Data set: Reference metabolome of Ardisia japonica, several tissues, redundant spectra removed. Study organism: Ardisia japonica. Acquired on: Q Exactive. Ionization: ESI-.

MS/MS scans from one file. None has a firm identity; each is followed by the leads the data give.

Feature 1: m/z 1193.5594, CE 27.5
83.0138 / 5 = C4H3O2-, 85.0295 / 71 = C4H5O2-, 87.0087 / 14 = C3H3O3-,
89.0245 / 11 = C3H5O3-, 95.0138 / 24 = C5H3O2-, 99.0088 / 44 = C4H3O3-,
101.0244 / 24 = C4H5O3-, 103.0036 / 6 = C3H3O4-, 113.0245 / 76 = C5H5O3-,
115.0034 / 7 = C4H3O4-, 117.0190 / 7 = C4H5O4-, 119.0349 / 7 = C4H7O4-,
125.0244 / 13 = C6H5O3-, 129.0192 / 6 = C5H5O4-, 175.0249 / 13 = C6H7O6-,
177.0191 / 8 = C9H5O4-, 249.0615 / 41 = C9H13O8-, 487.3435 / 22 = C30H47O5-,
601.3730 / 20, 619.3850 / 98, 781.4354 / 20,
1193.5591 / 999 = precursor
-> Best ion formula, uncertain: C56H89O27-.

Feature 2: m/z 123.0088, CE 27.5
66.0348 / 213, 81.0346 / 46, 94.0298 / 648,
95.0138 / 999 = C5H3O2-, 96.0173 / 45, 96.0455 / 109,
123.0088 / 638 = precursor
-> Likely formula C6H4O3 ([M-H]-, ion C6H3O3-).
Possible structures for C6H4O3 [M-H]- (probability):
- O=C1C=CC(O)=CC1=O (in silico) 13%
- 3-Hydroxy-o-benzochinon, O=C1C=CC=C(O)C1=O 3%
- something else 84%

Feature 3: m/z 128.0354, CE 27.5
57.0345 / 10 = C3H5O-, 62.9460 / 9, 72.0168 / 10,
78.0203 / 9 = CH4NO3-, 82.0298 / 34 = C4H4NO-, 84.0454 / 13 = C4H6NO-,
85.0294 / 49 = C4H5O2-, 128.0354 / 999 = precursor
-> Best ion formula, uncertain: C5H6NO3-. The call may need more than this one scan.

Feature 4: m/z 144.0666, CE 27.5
55.0187 / 8 = C3H3O-, 58.0298 / 22 = C2H4NO-, 59.0137 / 10 = C2H3O2-,
63.9677 / 8, 69.0344 / 41 = C4H5O-, 71.0138 / 18 = C3H3O2-,
72.0090 / 57 = C2H2NO2-, 74.0246 / 11 = C2H4NO2-, 84.0455 / 26 = C4H6NO-,
88.0403 / 11 = C3H6NO2-, 98.0610 / 61 = C5H8NO-, 100.0040 / 33 = C3H2NO3-,
100.0769 / 20 = C5H10NO-, 101.0722 / 9, 102.0561 / 121 = C4H8NO2-,
109.0409 / 21, 125.0245 / 70, 126.0560 / 21 = C6H8NO2-,
127.0515 / 45, 128.0356 / 24 = C5H6NO3-, 142.0509 / 143,
144.0666 / 999 = precursor
-> Ion formula C6H10NO3-; adduct and structure open.

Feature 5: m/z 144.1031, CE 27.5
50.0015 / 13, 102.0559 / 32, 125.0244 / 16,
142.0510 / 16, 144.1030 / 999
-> Ion formula C7H14NO2-; adduct and structure open.

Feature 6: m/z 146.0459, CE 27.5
57.0345 / 46 = C3H5O-, 85.0295 / 150 = C4H5O2-, 87.0088 / 115 = C3H3O3-,
102.0561 / 999 = C4H8NO2-, 103.0402 / 41 = C4H7O3-, 128.0354 / 384 = C5H6NO3-,
129.0195 / 134 = C5H5O4-, 146.0459 / 178 = precursor
-> Likely glutamic acid, NC(CCC(=O)O)C(=O)O (C5H9NO4, [M-H]-). Class: Carboxylic acids and derivatives.
Possible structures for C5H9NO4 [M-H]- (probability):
- glutamic acid, NC(CCC(=O)O)C(=O)O 87%
- something else 13%

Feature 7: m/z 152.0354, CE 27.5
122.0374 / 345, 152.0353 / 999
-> Likely formula C7H7NO3 ([M-H]-, ion C7H6NO3-).

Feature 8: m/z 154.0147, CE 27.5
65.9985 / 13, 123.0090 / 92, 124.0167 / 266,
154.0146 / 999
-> Tentatively 4-Nitrocatechol, O=[N+]([O-])c1ccc(O)c(O)c1 (C6H5NO4, [M-H]-).

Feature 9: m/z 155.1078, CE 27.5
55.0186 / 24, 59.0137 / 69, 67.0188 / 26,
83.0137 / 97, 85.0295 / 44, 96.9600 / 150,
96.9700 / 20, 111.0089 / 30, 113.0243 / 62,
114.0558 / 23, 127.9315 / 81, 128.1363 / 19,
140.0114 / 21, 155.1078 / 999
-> Likely formula C9H16O2 ([M-H]-, ion C9H15O2-).

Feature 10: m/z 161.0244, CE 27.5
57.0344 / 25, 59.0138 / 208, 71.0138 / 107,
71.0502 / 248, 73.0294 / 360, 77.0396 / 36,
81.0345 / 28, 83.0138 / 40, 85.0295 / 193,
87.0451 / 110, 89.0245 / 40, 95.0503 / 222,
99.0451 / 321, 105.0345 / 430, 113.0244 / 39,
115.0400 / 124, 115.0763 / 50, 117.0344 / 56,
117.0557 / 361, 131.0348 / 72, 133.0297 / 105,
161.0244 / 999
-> Likely formula C9H6O3 ([M-H]-, ion C9H5O3-).

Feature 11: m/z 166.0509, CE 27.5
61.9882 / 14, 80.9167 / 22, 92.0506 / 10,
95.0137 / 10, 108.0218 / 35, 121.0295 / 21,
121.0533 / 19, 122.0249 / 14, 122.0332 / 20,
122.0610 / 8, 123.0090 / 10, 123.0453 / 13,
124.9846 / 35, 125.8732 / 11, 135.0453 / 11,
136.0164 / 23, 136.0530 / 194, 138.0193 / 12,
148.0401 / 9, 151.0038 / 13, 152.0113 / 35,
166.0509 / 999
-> Likely formula C8H9NO3 ([M-H]-, ion C8H8NO3-).

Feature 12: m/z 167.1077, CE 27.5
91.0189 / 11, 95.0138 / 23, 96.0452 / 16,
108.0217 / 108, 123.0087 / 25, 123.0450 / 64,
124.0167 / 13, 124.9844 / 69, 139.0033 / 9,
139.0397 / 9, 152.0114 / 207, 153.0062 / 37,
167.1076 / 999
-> Best ion formula, uncertain: C10H15O2-.

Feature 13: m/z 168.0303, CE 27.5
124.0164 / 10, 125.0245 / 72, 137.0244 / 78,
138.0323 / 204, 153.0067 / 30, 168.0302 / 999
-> Likely formula C7H7NO4 ([M-H]-, ion C7H6NO4-).

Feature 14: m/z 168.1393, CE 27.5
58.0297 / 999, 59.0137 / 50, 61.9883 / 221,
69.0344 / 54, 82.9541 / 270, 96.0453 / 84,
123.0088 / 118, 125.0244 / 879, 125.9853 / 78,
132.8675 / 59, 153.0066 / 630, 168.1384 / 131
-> Small ions: 96.0453 C5H6NO-, 69.0344 C4H5O-, 58.0297 C2H4NO-.

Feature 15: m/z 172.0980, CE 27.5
130.0874 / 999 = C6H12NO2-, 172.0979 / 156 = precursor
-> Tentatively N-acetyl-l-leucine, CC(=O)NC(CC(C)C)C(=O)O or a related isomer (C8H15NO3, [M-H]-). Class: Carboxylic acids and derivatives.
Possible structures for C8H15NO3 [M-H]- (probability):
- N-acetyl-l-leucine, CC(=O)NC(CC(C)C)C(=O)O 52%
- N-Acetyl-allo-isoleucine, CCC(C)C(NC(C)=O)C(=O)O 19%
- something else 29%
